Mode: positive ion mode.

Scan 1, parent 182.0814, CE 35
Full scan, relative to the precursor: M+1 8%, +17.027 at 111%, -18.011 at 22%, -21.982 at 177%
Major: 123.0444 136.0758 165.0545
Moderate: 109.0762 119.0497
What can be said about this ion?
Likely formula C9H11NO3 ([M+H]+, ion C9H12NO3+). Observed at 26.1 min.
Ranked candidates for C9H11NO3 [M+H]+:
- Tyrosine, NC(Cc1ccc(O)cc1)C(=O)O: 0.30
- 2-[(2-hydroxyphenyl)methylamino]acetic acid, O=C(O)CNCc1ccccc1O: 0.17
- o-Tyrosine, NC(Cc1ccccc1O)C(=O)O: 0.06
- not listed: 0.47
Fragment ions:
- 165.0545 C9H9O3+
- 136.0758 C8H10NO+
- 123.0444 C7H7O2+
- 119.0497 C8H7O+

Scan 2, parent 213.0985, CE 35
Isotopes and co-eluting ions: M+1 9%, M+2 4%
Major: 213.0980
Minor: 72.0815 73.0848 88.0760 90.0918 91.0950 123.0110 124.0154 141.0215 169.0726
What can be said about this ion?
Composition C7H18NO4S+; not identified further. What was isolated is the M+1 isotope of that ion. Observed at 24.8 min.

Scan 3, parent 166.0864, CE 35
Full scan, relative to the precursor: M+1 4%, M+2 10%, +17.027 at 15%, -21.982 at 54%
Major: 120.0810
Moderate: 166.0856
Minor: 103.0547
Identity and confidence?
[M+H]+ of C9H11NO2; probably Phenylalanine, NC(Cc1ccccc1)C(=O)O or a near isomer. Observed at 26.8 min.
Ranked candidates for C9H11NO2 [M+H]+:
- Phenylalanine, NC(Cc1ccccc1)C(=O)O: 0.47
- not listed: 0.53
Fragment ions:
- 166.0856 C9H12NO2+ precursor
- 120.0810 C8H10N+
- 103.0547 C8H7+

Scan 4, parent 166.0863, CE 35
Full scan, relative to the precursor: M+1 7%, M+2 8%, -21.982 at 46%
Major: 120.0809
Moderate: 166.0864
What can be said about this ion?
[M+H]+ of C9H11NO2; probably Phenylalanine, NC(Cc1ccccc1)C(=O)O or a near isomer. Observed at 24.0 min.
Ranked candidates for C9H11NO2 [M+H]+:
- Phenylalanine, NC(Cc1ccccc1)C(=O)O: 0.47
- not listed: 0.53
Fragment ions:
- 166.0864 C9H12NO2+ precursor
- 120.0809 C8H10N+

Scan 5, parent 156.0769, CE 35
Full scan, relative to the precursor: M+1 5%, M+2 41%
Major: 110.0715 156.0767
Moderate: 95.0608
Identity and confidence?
[M+H]+ of C6H9N3O2; probably histidine, NC(Cc1c[nH]cn1)C(=O)O or a near isomer. Class: Carboxylic acids and derivatives. Observed at 27.8 min.
Ranked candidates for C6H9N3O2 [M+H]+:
- histidine, NC(Cc1c[nH]cn1)C(=O)O: 0.45
- not listed: 0.55
Fragment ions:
- 156.0767 C6H10N3O2+ precursor
- 110.0715 C5H8N3+
- 95.0608 C5H7N2+

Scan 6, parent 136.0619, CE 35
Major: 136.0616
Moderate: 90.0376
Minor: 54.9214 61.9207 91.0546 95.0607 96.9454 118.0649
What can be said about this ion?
Tentative composition C5H6N5+. The spectrum may be mixed. Observed at 28.0 min.

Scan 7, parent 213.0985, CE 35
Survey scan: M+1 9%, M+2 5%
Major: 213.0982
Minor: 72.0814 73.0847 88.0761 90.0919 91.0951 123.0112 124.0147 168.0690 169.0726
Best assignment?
Composition C7H18NO4S+; not identified further. Class: Organic sulfonic acids and derivatives. What was isolated is the M+1 isotope of that ion. Observed at 24.2 min.

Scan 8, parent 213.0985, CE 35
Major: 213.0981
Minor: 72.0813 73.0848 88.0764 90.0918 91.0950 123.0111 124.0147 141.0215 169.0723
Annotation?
Composition C7H18NO4S+; not identified further. Class: Organic sulfonic acids and derivatives. What was isolated is the M+1 isotope of that ion. Observed at 23.8 min.

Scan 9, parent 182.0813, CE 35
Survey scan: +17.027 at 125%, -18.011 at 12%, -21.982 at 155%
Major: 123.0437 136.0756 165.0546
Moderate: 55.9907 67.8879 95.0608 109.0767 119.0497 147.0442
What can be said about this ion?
[M+H]+ of C9H11NO3; probably Tyrosine, NC(Cc1ccc(O)cc1)C(=O)O or a near isomer. Class: Carboxylic acids and derivatives. Observed at 24.9 min.
Ranked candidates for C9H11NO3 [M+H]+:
- Tyrosine, NC(Cc1ccc(O)cc1)C(=O)O: 0.44
- not listed: 0.56
Fragment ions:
- 165.0546 C9H9O3+
- 147.0442 C9H7O2+
- 136.0756 C8H10NO+
- 123.0437 C7H7O2+
- 119.0497 C8H7O+

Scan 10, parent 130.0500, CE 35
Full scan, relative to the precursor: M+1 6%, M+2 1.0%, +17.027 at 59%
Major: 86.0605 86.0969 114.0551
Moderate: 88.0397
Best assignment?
Tentative composition C5H8NO3+. Much of the strong signal is not assigned to this ion. Observed at 24.0 min.

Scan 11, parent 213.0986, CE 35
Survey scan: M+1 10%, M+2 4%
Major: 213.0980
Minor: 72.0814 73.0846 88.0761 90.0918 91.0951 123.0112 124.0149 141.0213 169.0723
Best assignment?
Composition C7H18NO4S+; not identified further. Class: Organic sulfonic acids and derivatives. What was isolated is the M+1 isotope of that ion. Observed at 26.6 min.

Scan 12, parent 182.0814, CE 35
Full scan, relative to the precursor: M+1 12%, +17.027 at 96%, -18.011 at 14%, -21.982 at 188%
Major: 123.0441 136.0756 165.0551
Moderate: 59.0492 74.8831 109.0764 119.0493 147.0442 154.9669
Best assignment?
[M+H]+ of C9H11NO3; probably Tyrosine, NC(Cc1ccc(O)cc1)C(=O)O or a near isomer. Observed at 26.5 min.
Ranked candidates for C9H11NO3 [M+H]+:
- Tyrosine, NC(Cc1ccc(O)cc1)C(=O)O: 0.44
- not listed: 0.56
Fragment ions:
- 165.0551 C9H9O3+
- 147.0442 C9H7O2+
- 136.0756 C8H10NO+
- 123.0441 C7H7O2+
- 119.0493 C8H7O+
- 59.0492 C3H7O+

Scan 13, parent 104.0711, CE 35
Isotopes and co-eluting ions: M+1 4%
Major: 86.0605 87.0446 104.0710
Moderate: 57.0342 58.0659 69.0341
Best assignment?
[M+H]+ of C4H9NO2; a weak lead is 3-aminoisobutanoic acid, CC(CN)C(=O)O or something close to it. Observed at 27.8 min.
Ranked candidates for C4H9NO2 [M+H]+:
- 3-aminoisobutanoic acid, CC(CN)C(=O)O: 0.39
- not listed: 0.61
Fragment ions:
- 104.0710 C4H10NO2+ precursor
- 87.0446 C4H7O2+
- 86.0605 C4H8NO+
- 69.0341 C4H5O+
- 58.0659 C3H8N+
- 57.0342 C3H5O+

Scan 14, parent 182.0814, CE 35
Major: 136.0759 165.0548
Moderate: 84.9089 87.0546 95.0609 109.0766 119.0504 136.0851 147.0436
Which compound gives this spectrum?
Tentative composition C9H12NO3+. The call may need more than this one scan. The spectrum may be mixed. Observed at 27.2 min.
Ranked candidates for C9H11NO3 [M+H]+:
- Tyrosine, NC(Cc1ccc(O)cc1)C(=O)O: 0.19
- o-Tyrosine, NC(Cc1ccccc1O)C(=O)O: 0.15
- not listed: 0.66
Fragment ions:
- 165.0548 C9H9O3+
- 147.0436 C9H7O2+
- 136.0759 C8H10NO+

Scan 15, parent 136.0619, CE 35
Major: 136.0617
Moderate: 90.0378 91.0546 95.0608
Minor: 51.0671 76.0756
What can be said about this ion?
Tentative composition C5H6N5+. The spectrum may be mixed. Observed at 27.2 min.

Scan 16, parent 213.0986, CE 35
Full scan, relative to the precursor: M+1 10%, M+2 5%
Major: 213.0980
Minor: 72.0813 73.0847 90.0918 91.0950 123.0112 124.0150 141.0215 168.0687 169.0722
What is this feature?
Composition C7H18NO4S+; not identified further. What was isolated is the M+1 isotope of that ion. Observed at 27.4 min.

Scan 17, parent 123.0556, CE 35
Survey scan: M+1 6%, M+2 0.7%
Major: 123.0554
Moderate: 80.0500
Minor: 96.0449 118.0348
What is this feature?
Likely formula C6H6N2O ([M+H]+, ion C6H7N2O+). Observed at 23.6 min.
Ranked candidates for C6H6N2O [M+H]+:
- Nicotinamide, NC(=O)c1cccnc1: 0.44
- Isonicotinamide, NC(=O)c1ccncc1: 0.23
- not listed: 0.33
Fragment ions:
- 123.0554 C6H7N2O+ precursor
- 96.0449 C5H6NO+
- 80.0500 C5H6N+

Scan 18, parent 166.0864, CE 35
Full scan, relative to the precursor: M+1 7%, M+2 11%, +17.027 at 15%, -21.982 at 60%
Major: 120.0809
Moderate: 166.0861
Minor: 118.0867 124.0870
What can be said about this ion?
[M+H]+ of C9H11NO2; probably Phenylalanine, NC(Cc1ccccc1)C(=O)O or a near isomer. Class: Carboxylic acids and derivatives. Observed at 27.9 min.
Ranked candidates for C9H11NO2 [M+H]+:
- Phenylalanine, NC(Cc1ccccc1)C(=O)O: 0.46
- not listed: 0.54
Fragment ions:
- 166.0861 C9H12NO2+ precursor
- 120.0809 C8H10N+

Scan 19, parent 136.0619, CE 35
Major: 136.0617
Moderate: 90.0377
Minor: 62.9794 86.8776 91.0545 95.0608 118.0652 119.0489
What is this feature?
Tentative composition C5H6N5+. The spectrum may be mixed. Observed at 24.0 min.

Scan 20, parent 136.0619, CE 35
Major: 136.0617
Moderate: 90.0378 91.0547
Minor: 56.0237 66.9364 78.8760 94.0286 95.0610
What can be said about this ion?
Tentative composition C5H6N5+. The spectrum may be mixed. Observed at 24.9 min.

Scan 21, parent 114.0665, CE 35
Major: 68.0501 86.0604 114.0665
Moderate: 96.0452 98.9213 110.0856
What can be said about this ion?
Likely formula C4H7N3O ([M+H]+, ion C4H8N3O+). The spectrum may be mixed. Observed at 24.9 min.

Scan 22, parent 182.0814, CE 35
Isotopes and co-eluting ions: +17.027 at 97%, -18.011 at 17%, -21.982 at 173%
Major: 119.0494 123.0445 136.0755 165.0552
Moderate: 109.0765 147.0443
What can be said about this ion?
[M+H]+ of C9H11NO3; probably Tyrosine, NC(Cc1ccc(O)cc1)C(=O)O or a near isomer. Class: Carboxylic acids and derivatives. Observed at 24.1 min.
Ranked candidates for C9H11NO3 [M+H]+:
- Tyrosine, NC(Cc1ccc(O)cc1)C(=O)O: 0.45
- not listed: 0.55
Fragment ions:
- 165.0552 C9H9O3+
- 147.0443 C9H7O2+
- 136.0755 C8H10NO+
- 123.0445 C7H7O2+
- 119.0494 C8H7O+

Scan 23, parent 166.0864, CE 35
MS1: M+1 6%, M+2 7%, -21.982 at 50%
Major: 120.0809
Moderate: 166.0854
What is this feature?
[M+H]+ of C9H11NO2; probably Phenylalanine, NC(Cc1ccccc1)C(=O)O or a near isomer. Observed at 23.7 min.
Ranked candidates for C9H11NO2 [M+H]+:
- Phenylalanine, NC(Cc1ccccc1)C(=O)O: 0.47
- not listed: 0.53
Fragment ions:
- 166.0854 C9H12NO2+ precursor
- 120.0809 C8H10N+

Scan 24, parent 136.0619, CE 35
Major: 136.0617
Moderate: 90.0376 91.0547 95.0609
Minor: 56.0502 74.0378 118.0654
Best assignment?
Tentative composition C5H6N5+. The spectrum may be mixed. Observed at 26.8 min.

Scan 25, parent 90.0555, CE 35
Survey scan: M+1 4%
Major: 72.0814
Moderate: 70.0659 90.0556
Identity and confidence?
Composition C3H8NO2+; not identified further. Much of the strong signal is not assigned to this ion. Observed at 26.9 min.

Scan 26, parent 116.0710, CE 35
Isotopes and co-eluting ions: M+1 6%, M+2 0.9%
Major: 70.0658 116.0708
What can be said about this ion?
Likely formula C5H9NO2 ([M+H]+, ion C5H10NO2+). Observed at 27.3 min.
Ranked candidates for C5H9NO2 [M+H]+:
- Proline, O=C(O)C1CCCN1: 0.32
- Allylglycine, C=CCC(N)C(=O)O: 0.03
- not listed: 0.65
Fragment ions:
- 116.0708 C5H10NO2+ precursor
- 70.0658 C4H8N+

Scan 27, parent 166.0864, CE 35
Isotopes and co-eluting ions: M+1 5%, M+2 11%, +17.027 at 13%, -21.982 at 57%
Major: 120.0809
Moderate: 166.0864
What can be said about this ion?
[M+H]+ of C9H11NO2; probably Phenylalanine, NC(Cc1ccccc1)C(=O)O or a near isomer. Observed at 27.2 min.
Ranked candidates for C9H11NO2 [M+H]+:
- Phenylalanine, NC(Cc1ccccc1)C(=O)O: 0.46
- not listed: 0.54
Fragment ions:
- 166.0864 C9H12NO2+ precursor
- 120.0809 C8H10N+

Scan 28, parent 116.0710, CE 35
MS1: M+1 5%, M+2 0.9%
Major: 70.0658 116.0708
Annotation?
Likely formula C5H9NO2 ([M+H]+, ion C5H10NO2+). Observed at 28.0 min.
Ranked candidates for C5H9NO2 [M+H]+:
- Proline, O=C(O)C1CCCN1: 0.46
- not listed: 0.54
Fragment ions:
- 116.0708 C5H10NO2+ precursor
- 70.0658 C4H8N+

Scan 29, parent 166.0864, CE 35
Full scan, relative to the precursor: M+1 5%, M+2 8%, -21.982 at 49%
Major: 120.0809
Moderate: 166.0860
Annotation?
[M+H]+ of C9H11NO2; probably Phenylalanine, NC(Cc1ccccc1)C(=O)O or a near isomer. Class: Carboxylic acids and derivatives. Observed at 24.8 min.
Ranked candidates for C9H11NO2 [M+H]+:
- Phenylalanine, NC(Cc1ccccc1)C(=O)O: 0.46
- not listed: 0.54
Fragment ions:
- 166.0860 C9H12NO2+ precursor
- 120.0809 C8H10N+

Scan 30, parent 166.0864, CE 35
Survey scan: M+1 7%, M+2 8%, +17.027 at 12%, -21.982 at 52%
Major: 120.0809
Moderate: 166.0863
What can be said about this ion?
[M+H]+ of C9H11NO2; probably Phenylalanine, NC(Cc1ccccc1)C(=O)O or a near isomer. Observed at 25.6 min.
Ranked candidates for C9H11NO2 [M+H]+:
- Phenylalanine, NC(Cc1ccccc1)C(=O)O: 0.47
- not listed: 0.53
Fragment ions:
- 166.0863 C9H12NO2+ precursor
- 120.0809 C8H10N+

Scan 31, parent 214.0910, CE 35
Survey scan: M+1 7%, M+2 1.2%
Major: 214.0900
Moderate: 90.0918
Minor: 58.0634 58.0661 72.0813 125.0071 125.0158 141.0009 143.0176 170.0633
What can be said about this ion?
Tentative composition C7H18NO4S+. What was isolated is the M+2 isotope of that ion. Observed at 25.3 min.

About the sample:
Organism or sample type: Saccharomyces cerevisiae
MS platform: Thermo Q Exactive Orbitrap
Medium: yeast Synthetic Complete Medium
Extract: 80% methanol
Material: yeast cells
Genotype: histone H3 H113N mutant
Title: A pathogenic role for histone H3 copper reductase activity in a yeast model of Friedreich’s Ataxia
